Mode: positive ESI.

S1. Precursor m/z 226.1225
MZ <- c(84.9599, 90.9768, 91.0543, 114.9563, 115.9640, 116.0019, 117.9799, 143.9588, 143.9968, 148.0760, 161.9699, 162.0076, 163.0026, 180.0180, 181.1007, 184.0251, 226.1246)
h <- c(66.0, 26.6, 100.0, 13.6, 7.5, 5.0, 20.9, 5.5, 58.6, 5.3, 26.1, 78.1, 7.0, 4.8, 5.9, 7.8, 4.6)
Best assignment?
Best ion formula, uncertain: C15H16NO+. Some main peaks are unassigned, so the spectrum may be mixed. It comes off at 213 s.

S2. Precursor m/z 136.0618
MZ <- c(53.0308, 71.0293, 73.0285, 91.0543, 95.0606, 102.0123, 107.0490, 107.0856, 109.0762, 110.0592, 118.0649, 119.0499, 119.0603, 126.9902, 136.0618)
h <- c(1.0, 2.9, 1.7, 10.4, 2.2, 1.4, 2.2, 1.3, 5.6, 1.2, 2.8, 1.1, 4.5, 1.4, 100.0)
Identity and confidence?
Best ion formula, uncertain: C5H6N5+. It comes off at 214 s.

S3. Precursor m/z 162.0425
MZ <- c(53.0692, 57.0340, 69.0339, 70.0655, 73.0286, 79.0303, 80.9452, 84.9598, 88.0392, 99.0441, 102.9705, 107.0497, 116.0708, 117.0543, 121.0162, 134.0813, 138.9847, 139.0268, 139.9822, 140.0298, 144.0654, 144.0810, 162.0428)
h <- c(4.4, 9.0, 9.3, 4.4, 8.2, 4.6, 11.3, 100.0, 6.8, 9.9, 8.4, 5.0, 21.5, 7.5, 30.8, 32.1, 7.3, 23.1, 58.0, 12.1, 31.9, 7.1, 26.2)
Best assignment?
Small ions: 69.0339 C4H5O+, 57.0340 C3H5O+. It comes off at 203 s.

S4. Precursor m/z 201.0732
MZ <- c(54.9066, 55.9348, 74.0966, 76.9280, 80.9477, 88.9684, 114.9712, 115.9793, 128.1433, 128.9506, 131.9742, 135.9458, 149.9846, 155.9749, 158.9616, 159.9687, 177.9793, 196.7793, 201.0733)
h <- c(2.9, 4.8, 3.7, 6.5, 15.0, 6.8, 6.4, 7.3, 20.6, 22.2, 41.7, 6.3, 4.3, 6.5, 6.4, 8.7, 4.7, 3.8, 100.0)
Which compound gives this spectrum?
Reads as inorganic or metal-containing ion. (p = 0.80). It comes off at 208 s.

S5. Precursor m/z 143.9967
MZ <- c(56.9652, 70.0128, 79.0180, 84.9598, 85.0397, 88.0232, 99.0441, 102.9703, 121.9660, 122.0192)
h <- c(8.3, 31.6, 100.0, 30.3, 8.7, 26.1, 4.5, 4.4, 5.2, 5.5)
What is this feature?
Small ions: 79.0180 C5H3O+. It comes off at 210 s.

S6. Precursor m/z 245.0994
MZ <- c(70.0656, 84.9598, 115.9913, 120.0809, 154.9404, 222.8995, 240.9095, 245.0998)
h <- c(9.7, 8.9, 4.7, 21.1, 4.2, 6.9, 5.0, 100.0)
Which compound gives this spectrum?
Small ions: 120.0809 C8H10N+, 70.0656 C4H8N+. Often a marker: 120.0809 (phenylalanine immonium), 70.0656 (proline immonium); isomers are possible. It comes off at 211 s.

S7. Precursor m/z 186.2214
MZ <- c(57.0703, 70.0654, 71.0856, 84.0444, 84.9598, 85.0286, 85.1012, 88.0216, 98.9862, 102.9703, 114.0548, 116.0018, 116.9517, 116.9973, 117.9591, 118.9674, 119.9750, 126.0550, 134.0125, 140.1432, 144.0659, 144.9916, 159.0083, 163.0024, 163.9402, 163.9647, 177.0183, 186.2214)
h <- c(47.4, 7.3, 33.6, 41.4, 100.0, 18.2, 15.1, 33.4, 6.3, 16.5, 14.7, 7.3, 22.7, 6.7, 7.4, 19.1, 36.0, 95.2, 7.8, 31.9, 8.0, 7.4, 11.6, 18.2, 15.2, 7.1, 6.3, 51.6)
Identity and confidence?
Composition C12H28N+; not identified further. A better scan would help confirm this. Some main peaks are unassigned, so the spectrum may be mixed. It comes off at 210 s.

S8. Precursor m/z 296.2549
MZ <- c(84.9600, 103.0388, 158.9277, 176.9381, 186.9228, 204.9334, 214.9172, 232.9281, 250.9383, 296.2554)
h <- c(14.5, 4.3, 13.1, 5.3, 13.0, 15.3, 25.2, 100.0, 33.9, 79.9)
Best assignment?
Reads as inorganic or metal-containing ion. (p = 0.80). It comes off at 207 s.

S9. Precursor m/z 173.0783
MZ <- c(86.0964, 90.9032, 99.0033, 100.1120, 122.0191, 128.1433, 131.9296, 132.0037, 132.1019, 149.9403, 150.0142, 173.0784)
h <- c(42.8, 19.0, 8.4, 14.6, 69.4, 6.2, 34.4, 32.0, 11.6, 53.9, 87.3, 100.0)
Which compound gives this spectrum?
No annotation. It comes off at 206 s.

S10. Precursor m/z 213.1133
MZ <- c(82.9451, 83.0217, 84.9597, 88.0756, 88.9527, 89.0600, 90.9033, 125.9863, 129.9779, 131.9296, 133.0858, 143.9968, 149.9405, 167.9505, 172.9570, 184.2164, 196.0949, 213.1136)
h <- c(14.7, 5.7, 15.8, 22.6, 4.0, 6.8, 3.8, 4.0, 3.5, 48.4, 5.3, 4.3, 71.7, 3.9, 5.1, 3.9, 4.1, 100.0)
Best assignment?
Reads as inorganic or metal-containing ion. (p = 0.80). It comes off at 204 s.

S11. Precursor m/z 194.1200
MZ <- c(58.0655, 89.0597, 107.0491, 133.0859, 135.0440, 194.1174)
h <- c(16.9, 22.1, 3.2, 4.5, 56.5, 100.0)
label <- c("C3H8N+", NA, "C7H7O+ loss of C4H9NO", NA, "C8H7O2+ loss of C3H9N", "precursor")
What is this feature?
C11H16NO2+; most likely C11H15NO2 as [M+H]+. No structure assigned. (p = 0.83). It comes off at 208 s.
Structure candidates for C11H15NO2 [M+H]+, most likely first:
  Butyl 4-aminobenzoate, CCCCOC(=O)c1ccc(N)cc1, p=20%
  pentyl pyridine-4-carboxylate, CCCCCOC(=O)c1ccncc1, p=4%
  other, p=76%

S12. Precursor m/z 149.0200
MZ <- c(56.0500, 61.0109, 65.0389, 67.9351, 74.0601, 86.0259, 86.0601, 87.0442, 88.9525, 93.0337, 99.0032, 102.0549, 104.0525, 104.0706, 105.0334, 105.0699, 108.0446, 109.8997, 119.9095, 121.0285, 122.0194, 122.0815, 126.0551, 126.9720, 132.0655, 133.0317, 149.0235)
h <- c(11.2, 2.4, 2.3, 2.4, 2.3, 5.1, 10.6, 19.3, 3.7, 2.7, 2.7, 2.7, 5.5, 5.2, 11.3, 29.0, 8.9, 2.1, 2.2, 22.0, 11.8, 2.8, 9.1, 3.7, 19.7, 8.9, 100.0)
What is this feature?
Small ions: 93.0337 C6H5O+, 65.0389 C5H5+. It comes off at 212 s.

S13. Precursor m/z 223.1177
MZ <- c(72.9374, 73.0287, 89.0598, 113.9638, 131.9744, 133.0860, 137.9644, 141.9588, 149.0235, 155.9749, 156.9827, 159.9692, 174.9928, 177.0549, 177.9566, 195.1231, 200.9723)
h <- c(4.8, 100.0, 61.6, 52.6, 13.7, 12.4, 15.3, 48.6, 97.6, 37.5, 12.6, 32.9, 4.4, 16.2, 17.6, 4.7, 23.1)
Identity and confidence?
C9H19O6+; most likely C9H18O6 as [M+H]+. No structure assigned. Some main peaks are unassigned, so the spectrum may be mixed. It comes off at 212 s.

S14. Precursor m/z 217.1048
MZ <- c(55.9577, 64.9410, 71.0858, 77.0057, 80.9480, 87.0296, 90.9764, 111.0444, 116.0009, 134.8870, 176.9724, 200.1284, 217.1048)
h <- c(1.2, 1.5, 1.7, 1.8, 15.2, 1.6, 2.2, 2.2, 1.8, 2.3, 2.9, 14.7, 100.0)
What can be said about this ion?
Reads as inorganic or metal-containing ion. A better scan would help confirm this. (p = 0.77). It comes off at 214 s.

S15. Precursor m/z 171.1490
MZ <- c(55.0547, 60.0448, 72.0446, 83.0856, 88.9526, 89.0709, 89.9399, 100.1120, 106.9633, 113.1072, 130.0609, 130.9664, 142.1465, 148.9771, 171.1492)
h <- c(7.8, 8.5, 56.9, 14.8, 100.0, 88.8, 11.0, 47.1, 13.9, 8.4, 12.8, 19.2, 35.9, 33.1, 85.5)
label <- c("C4H7+", "C2H6NO+", "C3H6NO+ loss of C6H13N", "C6H11+ loss of C3H8N2O", NA, "C3H9N2O+ loss of C6H10", NA, "C6H14N+ loss of C3H5NO", NA, "C6H13N2+ loss of C3H6O", NA, NA, NA, NA, "precursor")
Identity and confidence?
C9H19N2O+; most likely C9H18N2O as [M+H]+. No structure assigned. (p = 0.90). It comes off at 205 s.
Structure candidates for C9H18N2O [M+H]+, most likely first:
  3-Cyclohexyl-1,1-dimethylurea, CN(C)C(=O)NC1CCCCC1, p=33%
  1-Cyclohexyl-3-ethylurea, CCNC(=O)NC1CCCCC1, p=4%
  other, p=63%

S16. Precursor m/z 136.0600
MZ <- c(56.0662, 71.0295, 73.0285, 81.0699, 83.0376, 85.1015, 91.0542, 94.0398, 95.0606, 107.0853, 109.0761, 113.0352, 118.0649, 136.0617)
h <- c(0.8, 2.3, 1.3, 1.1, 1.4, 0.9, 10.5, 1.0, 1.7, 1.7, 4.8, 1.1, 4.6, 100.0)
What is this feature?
Small ions: 94.0398 C4H4N3+, 73.0285 C3H5O2+. It comes off at 203 s.

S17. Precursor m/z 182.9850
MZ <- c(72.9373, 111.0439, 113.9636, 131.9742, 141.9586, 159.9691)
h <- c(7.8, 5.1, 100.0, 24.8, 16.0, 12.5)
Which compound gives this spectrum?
Reads as inorganic or metal-containing ion. (p = 0.80). It comes off at 209 s.

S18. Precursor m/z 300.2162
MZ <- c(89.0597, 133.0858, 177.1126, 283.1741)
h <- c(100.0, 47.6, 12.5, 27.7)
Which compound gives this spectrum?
C16H30NO4+; most likely C16H26O4 as [M+NH4]+. No structure assigned. A better scan would help confirm this. (p = 0.72). It comes off at 203 s.

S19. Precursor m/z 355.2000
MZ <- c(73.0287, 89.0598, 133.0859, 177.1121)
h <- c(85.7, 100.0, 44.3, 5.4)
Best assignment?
Small ions: 89.0598 C4H9O2+, 73.0287 C3H5O2+. Often a marker: 89.0598 (polyethylene glycol unit); isomers are possible. Ranked ion formulas (unconfirmed): C17H33NaO4P+, score 0.11. It comes off at 211 s.

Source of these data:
MS platform: Q Exactive
Study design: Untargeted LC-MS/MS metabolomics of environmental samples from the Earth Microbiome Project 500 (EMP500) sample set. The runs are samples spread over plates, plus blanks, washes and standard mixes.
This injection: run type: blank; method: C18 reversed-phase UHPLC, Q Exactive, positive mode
Dataset: EMP 500 Metabolomics
Repository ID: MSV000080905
